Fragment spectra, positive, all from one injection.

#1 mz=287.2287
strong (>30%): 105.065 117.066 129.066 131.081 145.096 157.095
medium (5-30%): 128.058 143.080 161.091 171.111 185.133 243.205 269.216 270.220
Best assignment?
Precursor loses H2O to 269.216. Retention time: 10.9 min.

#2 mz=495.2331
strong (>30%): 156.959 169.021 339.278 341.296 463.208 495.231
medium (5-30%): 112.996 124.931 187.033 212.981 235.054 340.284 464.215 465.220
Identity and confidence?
Precursor loses CH2O to 465.220, CH4O to 463.208. Retention time: 10.9 min.

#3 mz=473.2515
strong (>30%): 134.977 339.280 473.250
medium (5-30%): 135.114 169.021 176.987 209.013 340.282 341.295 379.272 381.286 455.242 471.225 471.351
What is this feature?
Precursor loses H2O to 455.242. Retention time: 11.0 min.

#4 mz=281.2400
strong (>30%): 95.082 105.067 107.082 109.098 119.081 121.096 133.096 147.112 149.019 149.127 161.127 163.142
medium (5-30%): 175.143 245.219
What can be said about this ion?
Precursor loses 2 H2O to 245.219. By mass alone: 163.142 C7H19N2O2+. Retention time: 11.0 min.

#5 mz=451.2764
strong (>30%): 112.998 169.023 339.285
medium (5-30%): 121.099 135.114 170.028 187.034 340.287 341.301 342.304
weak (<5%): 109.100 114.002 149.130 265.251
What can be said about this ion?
Tentatively CCCCCCCCC=CCCCCCCCC(=O)OCC(O)COP(=O)(O)OC or a related isomer (C22H43O7P, [M+H]+). Retention time: 11.1 min.
Ranked candidates for C22H43O7P [M+H]+: 51% CCCCCCCCC=CCCCCCCCC(=O)OCC(O)COP(=O)(O)OC; 8% CCCCCCCCC=CCCCCCCCC(=O)OC(CO)COP(=O)(O)OC; 41% something else
Peaks: m/z 112.998 CH6O4P+; m/z 121.099 C9H13+; m/z 149.130 C11H17+; m/z 169.023 C4H10O5P+; m/z 187.034 C4H12O6P+; m/z 339.285 C21H39O3+; m/z 341.301 C21H41O3+

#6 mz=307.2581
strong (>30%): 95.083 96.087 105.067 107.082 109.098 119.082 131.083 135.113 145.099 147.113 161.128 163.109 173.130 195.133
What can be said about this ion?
Ranked ion formulas (unconfirmed): C15H35N2O4+ (score 0.17, explains 67%). Retention time: 11.2 min.

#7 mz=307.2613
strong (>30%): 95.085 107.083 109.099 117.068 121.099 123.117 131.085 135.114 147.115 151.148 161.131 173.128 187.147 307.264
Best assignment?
A weak lead: FA 20:3, C20H34O2, [M+H]+. Retention time: 11.3 min.
Peaks: m/z 95.085 C7H11+; m/z 109.099 C8H13+; m/z 117.068 C9H9+; m/z 121.099 C9H13+; m/z 123.117 C9H15+; m/z 131.085 C10H11+; m/z 147.115 C11H15+; m/z 151.148 C11H19+; m/z 161.131 C12H17+; m/z 307.264 C20H35O2+ precursor

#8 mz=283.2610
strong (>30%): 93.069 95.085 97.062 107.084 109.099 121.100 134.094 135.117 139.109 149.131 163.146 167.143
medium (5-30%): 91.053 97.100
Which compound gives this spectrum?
Ion formula C18H35O2+; adduct and structure open. This scan alone may not settle the call. Retention time: 11.5 min.
Peaks: m/z 91.053 C7H7+; m/z 93.069 C7H9+; m/z 95.085 C7H11+; m/z 97.100 C7H13+; m/z 107.084 C8H11+; m/z 121.100 C9H13+; m/z 135.117 C10H15+; m/z 149.131 C11H17+; m/z 167.143 C11H19O+

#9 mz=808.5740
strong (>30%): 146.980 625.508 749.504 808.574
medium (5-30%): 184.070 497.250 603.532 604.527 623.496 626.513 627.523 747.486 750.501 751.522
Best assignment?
Precursor loses C3H9N to 749.504. Retention time: 11.5 min.

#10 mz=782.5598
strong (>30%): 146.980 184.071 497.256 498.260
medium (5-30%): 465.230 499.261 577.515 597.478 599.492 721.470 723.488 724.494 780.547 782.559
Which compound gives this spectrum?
Best ion formula, uncertain: C42H82NNaO8P+. Retention time: 11.6 min.
Peaks: m/z 146.980 C2H5NaO4P+; m/z 497.256 C24H43NaO7P+; m/z 723.488 C39H73NaO8P+ (C3H9N lost); m/z 782.559 C42H82NNaO8P+ precursor

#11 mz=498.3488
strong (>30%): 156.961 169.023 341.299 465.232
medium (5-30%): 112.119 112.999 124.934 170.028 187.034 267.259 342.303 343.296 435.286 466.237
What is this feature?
No confident match or formula. Retention time: 11.6 min.

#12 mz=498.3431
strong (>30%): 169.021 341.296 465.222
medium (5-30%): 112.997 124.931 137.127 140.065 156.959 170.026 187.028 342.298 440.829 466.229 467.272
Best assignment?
Unknown. Retention time: 11.7 min.

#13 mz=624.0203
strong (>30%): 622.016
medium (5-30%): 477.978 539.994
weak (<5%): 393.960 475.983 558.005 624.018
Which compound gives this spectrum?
Likely inorganic or metal-containing ion. Retention time: 11.7 min.

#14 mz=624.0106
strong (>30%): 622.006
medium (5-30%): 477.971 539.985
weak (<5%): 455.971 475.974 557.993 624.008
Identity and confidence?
Likely inorganic or metal-containing ion. Retention time: 11.7 min.

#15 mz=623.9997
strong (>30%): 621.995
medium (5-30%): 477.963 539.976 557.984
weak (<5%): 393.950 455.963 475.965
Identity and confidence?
Likely inorganic or metal-containing ion. Retention time: 11.8 min.

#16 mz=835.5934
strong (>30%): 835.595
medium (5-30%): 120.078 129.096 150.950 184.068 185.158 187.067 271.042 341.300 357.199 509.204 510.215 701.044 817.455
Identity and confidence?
Best ion formula, uncertain: C47H84N2O8P+. This scan alone may not settle the call. Retention time: 11.9 min.

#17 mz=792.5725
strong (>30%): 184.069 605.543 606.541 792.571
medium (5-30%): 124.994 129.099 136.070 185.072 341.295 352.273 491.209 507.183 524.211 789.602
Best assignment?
Best ion formula, uncertain: C42H83NO10P+. Retention time: 12.1 min.

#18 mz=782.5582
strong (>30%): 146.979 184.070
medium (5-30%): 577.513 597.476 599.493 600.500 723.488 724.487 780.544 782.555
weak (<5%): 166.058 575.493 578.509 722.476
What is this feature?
Best ion formula, uncertain: C42H82NNaO8P+. Retention time: 12.1 min.
Peaks: m/z 723.488 C39H73NaO8P+ (C3H9N lost); m/z 724.487 C38H72NNaO8P+ (C4H10 lost); m/z 782.555 C42H82NNaO8P+ precursor

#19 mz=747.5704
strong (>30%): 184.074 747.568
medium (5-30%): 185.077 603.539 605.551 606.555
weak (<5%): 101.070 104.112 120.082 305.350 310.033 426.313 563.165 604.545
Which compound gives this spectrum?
Best ion formula, uncertain: C40H80N2O8P+. This scan alone may not settle the call. Retention time: 12.2 min.
Peaks: m/z 101.070 C4H9N2O+; m/z 426.313 C24H45NO3P+; m/z 606.555 C35H77NO4P+

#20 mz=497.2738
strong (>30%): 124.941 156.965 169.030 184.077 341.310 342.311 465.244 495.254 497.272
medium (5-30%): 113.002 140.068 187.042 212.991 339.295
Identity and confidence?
Precursor loses CH4O to 465.244. Retention time: 12.2 min.

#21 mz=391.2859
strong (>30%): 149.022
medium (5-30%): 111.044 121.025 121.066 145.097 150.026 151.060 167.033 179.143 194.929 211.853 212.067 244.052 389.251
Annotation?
Likely formula C24H38O4 ([M+H]+, ion C24H39O4+). Retention time: 12.8 min.
Peaks: m/z 111.044 C6H7O2+; m/z 149.022 C8H5O3+; m/z 167.033 C8H7O4+; m/z 179.143 C12H19O+

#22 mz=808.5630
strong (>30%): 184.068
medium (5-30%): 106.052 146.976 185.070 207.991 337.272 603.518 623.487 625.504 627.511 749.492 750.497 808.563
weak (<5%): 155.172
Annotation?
Best ion formula, uncertain: C42H83NO11P+. This scan alone may not settle the call. Retention time: 13.1 min.

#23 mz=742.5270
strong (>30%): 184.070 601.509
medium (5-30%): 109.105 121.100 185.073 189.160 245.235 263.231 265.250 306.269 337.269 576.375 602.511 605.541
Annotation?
Best ion formula, uncertain: C41H75NO8P+. The selected precursor is its M+2 isotope peak. Retention time: 13.2 min.

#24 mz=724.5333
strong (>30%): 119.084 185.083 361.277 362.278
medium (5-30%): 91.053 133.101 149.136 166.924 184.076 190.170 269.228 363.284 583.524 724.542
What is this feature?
Best ion formula, uncertain: C41H75NO7P+. This scan alone may not settle the call. Retention time: 13.2 min.
Peaks: m/z 91.053 C7H7+; m/z 119.084 C9H11+; m/z 133.101 C10H13+; m/z 184.076 C12H10NO+

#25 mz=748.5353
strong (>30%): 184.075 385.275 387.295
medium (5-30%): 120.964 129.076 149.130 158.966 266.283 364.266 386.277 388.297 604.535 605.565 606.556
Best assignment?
Unassigned. Retention time: 13.2 min.

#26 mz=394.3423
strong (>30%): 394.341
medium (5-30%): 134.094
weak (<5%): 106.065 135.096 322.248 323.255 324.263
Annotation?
Tentatively DODPA, CC(C)(C)CC(C)(C)c1ccc(Nc2ccc(C(C)(C)CC(C)(C)C)cc2)cc1 (C28H43N, [M+H]+). Retention time: 13.4 min.
Ranked candidates for C28H43N [M+H]+: 57% DODPA, CC(C)(C)CC(C)(C)c1ccc(Nc2ccc(C(C)(C)CC(C)(C)C)cc2)cc1; 12% CCCCCC(C)(C)c1ccc(Nc2ccc(C(C)(C)CCCCC)cc2)cc1; 4% CCC(C)(C)C(C)(C)c1ccc(Nc2ccc(C(C)(C)C(C)(C)CC)cc2)cc1; 27% something else
Peaks: m/z 106.065 C7H8N+; m/z 134.094 C9H12N+; m/z 322.248 C23H32N+ (C5H12 lost); m/z 394.341 C28H44N+ precursor

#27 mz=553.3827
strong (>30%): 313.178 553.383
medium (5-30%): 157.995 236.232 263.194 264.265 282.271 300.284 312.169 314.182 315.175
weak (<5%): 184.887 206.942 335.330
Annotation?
Tentatively vitamin e succinate, Cc1c(C)c2c(c(C)c1OC(=O)CCC(=O)O)CCC(C)(CCCC(C)CCCC(C)CCCC(C)C)O2 or a related isomer (C33H54O5, [M+Na]+). Retention time: 13.4 min.
Ranked candidates for C33H54O5 [M+Na]+: 58% vitamin e succinate, Cc1c(C)c2c(c(C)c1OC(=O)CCC(=O)O)CCC(C)(CCCC(C)CCCC(C)CCCC(C)C)O2; 42% something else

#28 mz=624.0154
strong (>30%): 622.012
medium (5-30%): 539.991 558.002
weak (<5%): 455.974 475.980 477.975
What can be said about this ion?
Likely inorganic or metal-containing ion. Retention time: 13.5 min.

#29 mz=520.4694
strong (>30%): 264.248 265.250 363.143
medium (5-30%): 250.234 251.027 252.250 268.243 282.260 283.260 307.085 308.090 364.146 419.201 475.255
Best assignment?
Best ion formula, uncertain: C33H62NO3+. Another ion of the same compound would help confirm this. Much of the strong signal is not assigned to this ion. Retention time: 13.6 min.

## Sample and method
Sample origin: Homo sapiens
Instrument: maXis
Preparation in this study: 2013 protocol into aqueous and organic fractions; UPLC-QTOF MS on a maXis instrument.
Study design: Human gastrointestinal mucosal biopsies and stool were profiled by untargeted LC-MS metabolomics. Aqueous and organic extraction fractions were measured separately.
Method: aqueous extract, maXis
Material: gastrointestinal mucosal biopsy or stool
Study: Human dataset
Tags: Human, Gastrointestinal tract
MassIVE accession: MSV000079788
